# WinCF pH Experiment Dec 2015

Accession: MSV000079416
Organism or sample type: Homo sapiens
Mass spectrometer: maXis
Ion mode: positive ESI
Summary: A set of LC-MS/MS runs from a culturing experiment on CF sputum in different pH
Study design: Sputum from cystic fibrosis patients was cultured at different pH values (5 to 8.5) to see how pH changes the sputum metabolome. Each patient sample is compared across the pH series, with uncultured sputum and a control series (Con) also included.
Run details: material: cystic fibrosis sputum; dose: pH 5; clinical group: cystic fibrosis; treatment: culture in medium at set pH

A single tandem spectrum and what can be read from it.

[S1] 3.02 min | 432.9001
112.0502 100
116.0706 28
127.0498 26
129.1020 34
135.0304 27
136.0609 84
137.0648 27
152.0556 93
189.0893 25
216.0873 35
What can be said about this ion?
Fragments with one fitting formula: 116.0706 C5H10NO2+. Formula: undetermined. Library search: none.
